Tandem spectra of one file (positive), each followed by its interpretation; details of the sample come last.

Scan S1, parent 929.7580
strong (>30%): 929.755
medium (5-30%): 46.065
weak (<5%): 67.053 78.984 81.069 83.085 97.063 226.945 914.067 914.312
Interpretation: Fragments with one fitting formula: 83.085 C6H11+, 46.065 C2H8N+.

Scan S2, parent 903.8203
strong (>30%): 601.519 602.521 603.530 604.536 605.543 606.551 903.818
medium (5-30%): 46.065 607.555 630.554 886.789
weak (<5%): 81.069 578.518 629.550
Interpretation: Mass differences fit NH3 to 886.789. Fragments with one fitting formula: 81.069 C6H9+, 46.065 C2H8N+.

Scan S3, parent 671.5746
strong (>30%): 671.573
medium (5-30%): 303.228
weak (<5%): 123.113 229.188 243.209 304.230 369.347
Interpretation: A weak lead: CE 18:2, C45H76O2, [M+Na]+. Confidence 0.56.
Fragment ions: 671.573 precursor; 303.228 C18H32NaO2+

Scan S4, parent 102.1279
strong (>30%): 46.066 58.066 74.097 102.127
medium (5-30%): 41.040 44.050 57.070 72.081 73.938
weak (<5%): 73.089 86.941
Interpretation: [M+H]+ of C6H15N, probably Triethylamine, CCN(CC)CC. Likely class: Organonitrogen compounds. Confidence 0.80.
Ranked candidates for C6H15N [M+H]+: Triethylamine, CCN(CC)CC (80%); not listed (20%)
Fragment ions: 102.127 precursor; 74.097 C4H12N+ (loss of C2H4); 72.081 C4H10N+ (loss of C2H6); 58.066 C3H8N+ (loss of C3H8); 57.070 C4H9+ (loss of C2H7N); 46.066 C2H8N+ (loss of C4H8); 44.050 C2H6N+ (loss of C4H10)

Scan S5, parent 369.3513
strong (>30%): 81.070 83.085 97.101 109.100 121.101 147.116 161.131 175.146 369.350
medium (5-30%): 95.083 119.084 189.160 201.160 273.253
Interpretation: Fragments with one fitting formula: 147.116 C11H15+, 121.101 C9H13+, 109.100 C8H13+, 97.101 C7H13+, 83.085 C6H11+, 81.070 C6H9+.

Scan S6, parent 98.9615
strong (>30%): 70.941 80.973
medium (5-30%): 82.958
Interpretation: Likely inorganic or metal-containing ion. This scan alone may not settle the call. Confidence 0.78.

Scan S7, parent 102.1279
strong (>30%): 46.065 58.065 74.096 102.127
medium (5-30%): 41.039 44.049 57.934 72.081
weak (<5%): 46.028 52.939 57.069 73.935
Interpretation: [M+H]+ of C6H15N, probably Triethylamine, CCN(CC)CC. Likely class: Organonitrogen compounds. Confidence 0.80.
Ranked candidates for C6H15N [M+H]+: Triethylamine, CCN(CC)CC (80%); not listed (20%)
Fragment ions: 102.127 precursor; 74.096 C4H12N+ (loss of C2H4); 72.081 C4H10N+ (loss of C2H6); 58.065 C3H8N+ (loss of C3H8); 46.065 C2H8N+ (loss of C4H8); 44.049 C2H6N+ (loss of C4H10); 41.039 C3H5+ (loss of C3H11N)

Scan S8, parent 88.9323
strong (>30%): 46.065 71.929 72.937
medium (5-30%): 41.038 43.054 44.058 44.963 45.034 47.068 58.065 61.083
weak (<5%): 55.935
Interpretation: Likely iron adduct ion: FeHO2+. Confidence 0.97.

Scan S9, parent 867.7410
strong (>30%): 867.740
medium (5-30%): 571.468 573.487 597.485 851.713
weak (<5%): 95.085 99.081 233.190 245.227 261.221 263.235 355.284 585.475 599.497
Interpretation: Best ion formula, uncertain: C56H99O6+. Likely class: Glycerolipids. Confidence 0.84.
Fragment ions: 867.740 precursor; 851.713 C55H95O6+ (loss of CH4); 597.485 C39H65O4+; 573.487 C37H65O4+; 355.284 C21H39O4+; 263.235 C18H31O+; 261.221 C18H29O+; 245.227 C18H29+; 233.190 C16H25O+; 99.081 C6H11O+; 95.085 C7H11+

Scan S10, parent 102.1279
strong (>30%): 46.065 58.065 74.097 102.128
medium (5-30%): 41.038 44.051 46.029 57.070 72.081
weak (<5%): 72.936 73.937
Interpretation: [M+H]+ of C6H15N, probably Triethylamine, CCN(CC)CC. Likely class: Organonitrogen compounds. Confidence 0.80.
Ranked candidates for C6H15N [M+H]+: Triethylamine, CCN(CC)CC (80%); not listed (20%)
Fragment ions: 102.128 precursor; 74.097 C4H12N+ (loss of C2H4); 72.081 C4H10N+ (loss of C2H6); 58.065 C3H8N+ (loss of C3H8); 57.070 C4H9+ (loss of C2H7N); 46.065 C2H8N+ (loss of C4H8); 41.038 C3H5+ (loss of C3H11N)

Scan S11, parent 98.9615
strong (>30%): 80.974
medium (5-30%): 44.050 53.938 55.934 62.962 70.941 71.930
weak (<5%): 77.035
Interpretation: Likely inorganic or metal-containing ion. Confidence 0.80.

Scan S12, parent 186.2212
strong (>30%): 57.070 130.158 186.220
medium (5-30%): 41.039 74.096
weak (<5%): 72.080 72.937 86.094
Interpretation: Formula candidates: C12H28N+ (score 0.94, explains 75%). Top candidate: [M+H]+ of C12H27N. Assuming C12H28N+: main product ions: 130.158 C8H20N+, 74.096 C4H12N+, 72.080 C4H10N+, 57.070 C4H9+, 41.039 C3H5+. Mass differences fit C4H8 to 130.158.

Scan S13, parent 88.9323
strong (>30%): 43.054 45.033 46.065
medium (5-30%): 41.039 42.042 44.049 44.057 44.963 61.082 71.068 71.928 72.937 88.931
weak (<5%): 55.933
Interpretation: Likely iron adduct ion: FeHO2+. Confidence 0.97.

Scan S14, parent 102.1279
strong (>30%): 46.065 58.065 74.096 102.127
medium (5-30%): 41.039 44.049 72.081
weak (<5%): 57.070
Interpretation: [M+H]+ of C6H15N, probably Triethylamine, CCN(CC)CC. Likely class: Organonitrogen compounds. Confidence 0.80.
Ranked candidates for C6H15N [M+H]+: Triethylamine, CCN(CC)CC (80%); not listed (20%)
Fragment ions: 102.127 precursor; 74.096 C4H12N+ (loss of C2H4); 72.081 C4H10N+ (loss of C2H6); 58.065 C3H8N+ (loss of C3H8); 57.070 C4H9+ (loss of C2H7N); 46.065 C2H8N+ (loss of C4H8); 44.049 C2H6N+ (loss of C4H10); 41.039 C3H5+ (loss of C3H11N)

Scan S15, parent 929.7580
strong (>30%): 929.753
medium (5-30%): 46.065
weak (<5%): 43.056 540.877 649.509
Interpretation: The ion is C59H102NaO6+. Another ion of the same compound would help confirm this.

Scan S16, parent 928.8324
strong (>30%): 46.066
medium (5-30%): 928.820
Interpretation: Best ion formula, uncertain: C59H110NO6+. Likely class: Glycerolipids. Confidence 0.82.

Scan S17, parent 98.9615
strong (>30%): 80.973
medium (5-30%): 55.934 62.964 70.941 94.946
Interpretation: Likely inorganic or metal-containing ion. Confidence 0.80.

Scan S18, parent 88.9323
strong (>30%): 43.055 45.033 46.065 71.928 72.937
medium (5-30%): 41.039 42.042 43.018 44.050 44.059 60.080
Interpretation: Likely iron adduct ion: FeHO2+. Confidence 0.97.

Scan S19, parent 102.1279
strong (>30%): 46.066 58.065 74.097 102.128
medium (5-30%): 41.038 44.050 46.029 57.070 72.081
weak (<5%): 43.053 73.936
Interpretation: [M+H]+ of C6H15N, probably Triethylamine, CCN(CC)CC. Likely class: Organonitrogen compounds. Confidence 0.80.
Ranked candidates for C6H15N [M+H]+: Triethylamine, CCN(CC)CC (80%); not listed (20%)
Fragment ions: 102.128 precursor; 74.097 C4H12N+ (loss of C2H4); 72.081 C4H10N+ (loss of C2H6); 58.065 C3H8N+ (loss of C3H8); 57.070 C4H9+ (loss of C2H7N); 46.066 C2H8N+ (loss of C4H8); 44.050 C2H6N+ (loss of C4H10); 41.038 C3H5+ (loss of C3H11N)

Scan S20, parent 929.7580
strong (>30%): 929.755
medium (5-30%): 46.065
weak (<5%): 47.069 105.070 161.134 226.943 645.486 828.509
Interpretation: Fragments with one fitting formula: 105.070 C8H9+, 46.065 C2H8N+.

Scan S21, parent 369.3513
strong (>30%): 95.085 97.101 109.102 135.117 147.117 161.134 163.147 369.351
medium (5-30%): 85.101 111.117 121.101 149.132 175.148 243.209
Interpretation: The ion is C27H45+. Likely class: Steroids and steroid derivatives. Confidence 1.00.
Fragment ions: 369.351 precursor; 243.209 C18H27+ (loss of C9H18); 175.148 C13H19+ (loss of C14H26); 163.147 C12H19+; 149.132 C11H17+; 147.117 C11H15+; 135.117 C10H15+; 121.101 C9H13+; 111.117 C8H15+; 109.102 C8H13+; 97.101 C7H13+; 95.085 C7H11+; 85.101 C6H13+

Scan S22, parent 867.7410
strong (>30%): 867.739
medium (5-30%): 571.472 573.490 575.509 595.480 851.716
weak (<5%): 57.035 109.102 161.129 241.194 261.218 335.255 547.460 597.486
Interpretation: Best ion formula, uncertain: C56H99O6+.

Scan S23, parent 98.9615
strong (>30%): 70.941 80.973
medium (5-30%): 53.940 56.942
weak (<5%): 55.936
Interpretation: Likely inorganic or metal-containing ion. Confidence 0.80.

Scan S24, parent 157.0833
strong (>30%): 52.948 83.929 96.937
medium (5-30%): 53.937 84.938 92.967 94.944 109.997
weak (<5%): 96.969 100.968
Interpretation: Likely inorganic or metal-containing ion. Confidence 0.80.

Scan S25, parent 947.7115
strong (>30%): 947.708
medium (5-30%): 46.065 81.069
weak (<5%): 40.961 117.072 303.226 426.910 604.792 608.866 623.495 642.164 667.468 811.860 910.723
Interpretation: Fragments with one fitting formula: 81.069 C6H9+, 46.065 C2H8N+.

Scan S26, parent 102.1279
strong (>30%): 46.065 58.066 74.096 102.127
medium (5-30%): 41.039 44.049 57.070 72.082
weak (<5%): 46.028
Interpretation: [M+H]+ of C6H15N, probably Triethylamine, CCN(CC)CC. Likely class: Organonitrogen compounds. Confidence 0.80.
Ranked candidates for C6H15N [M+H]+: Triethylamine, CCN(CC)CC (80%); not listed (20%)
Fragment ions: 102.127 precursor; 74.096 C4H12N+ (loss of C2H4); 72.082 C4H10N+ (loss of C2H6); 58.066 C3H8N+ (loss of C3H8); 57.070 C4H9+ (loss of C2H7N); 46.065 C2H8N+ (loss of C4H8); 44.049 C2H6N+ (loss of C4H10); 41.039 C3H5+ (loss of C3H11N)

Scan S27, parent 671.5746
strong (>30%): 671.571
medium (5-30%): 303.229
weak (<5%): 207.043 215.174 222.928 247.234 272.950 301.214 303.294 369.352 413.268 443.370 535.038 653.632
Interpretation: Best ion formula, uncertain: C47H75O2+.

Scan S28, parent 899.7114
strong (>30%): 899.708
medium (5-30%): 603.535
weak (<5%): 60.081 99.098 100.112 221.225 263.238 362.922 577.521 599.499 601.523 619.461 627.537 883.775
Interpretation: Best ion formula, uncertain: C57H96NaO6+.

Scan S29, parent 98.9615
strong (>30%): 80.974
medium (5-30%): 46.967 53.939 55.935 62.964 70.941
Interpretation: Likely inorganic or metal-containing ion. Confidence 0.80.

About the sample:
Sample origin: Homo sapiens
Mass spectrometer: 6545 Q-TOF LC/MS
Data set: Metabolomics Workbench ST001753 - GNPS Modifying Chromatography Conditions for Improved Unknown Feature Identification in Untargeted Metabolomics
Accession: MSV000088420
